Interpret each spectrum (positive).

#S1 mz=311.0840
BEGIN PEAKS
> 99.0445 100 C5H7O2+;
> 275.2007 86;
> 293.2111 82;
> 81.0704 64 C6H9+;
> 95.0860 61 C7H11+;
> 107.0859 60 C8H11+;
> 93.0703 56 C7H9+;
> 125.0962 53 C8H13O+;
> 71.0498 48 C4H7O+;
> 67.0549 48 C5H7+;
> 105.0702 42 C8H9+;
> 123.0807 40 C8H11O+;
> 79.0548 40 C6H7+;
> 55.0550 40 C4H7+
END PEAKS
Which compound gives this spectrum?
Tentative composition C12H15N4O4S+. A better scan would help confirm this. Confidence 0.62. Eluted at 306 s.
Chance of each structure for C12H14N4O4S [M+H]+: Sulfadimethoxine, COc1cc(NS(=O)(=O)c2ccc(N)cc2)nc(OC)n1 (0.24); Sulfadoxine, COc1ncnc(NS(=O)(=O)c2ccc(N)cc2)c1OC (0.05); not listed (0.71)

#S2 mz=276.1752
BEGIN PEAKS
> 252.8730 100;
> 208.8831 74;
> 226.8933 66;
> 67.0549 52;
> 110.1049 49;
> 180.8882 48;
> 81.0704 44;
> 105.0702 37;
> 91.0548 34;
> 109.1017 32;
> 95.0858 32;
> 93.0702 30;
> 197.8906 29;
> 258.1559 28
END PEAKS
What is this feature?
Tentative composition C20H22N+. A better scan would help confirm this. Eluted at 306 s.

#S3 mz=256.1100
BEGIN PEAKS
> 149.0793 100;
> 134.0603 85 C8H8NO+;
> 241.1295 64;
> 148.0755 58 C9H10NO+;
> 135.0636 48;
> 57.0706 38 C4H9+;
> 95.0861 37 C7H11+;
> 81.0705 31 C6H9+;
> 93.0703 30 C7H9+;
> 67.0551 28 C5H7+;
> 55.0551 27 C4H7+;
> 71.0862 26 C5H11+;
> 69.0704 26 C5H9+;
> 83.0862 24 C6H11+
END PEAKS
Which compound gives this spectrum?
Tentative composition C13H19ClNO2+. A better scan would help confirm this. Confidence 0.78. Eluted at 307 s.

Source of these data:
Source given for the study: chemicals
Mass spectrometer: Q Exactive Plus
Time: 2880 min
Setting: Metal surface
Dose: 0.0005 uM
Material: hydroxybupropion
Project: Swabbing Project Massive Documents data
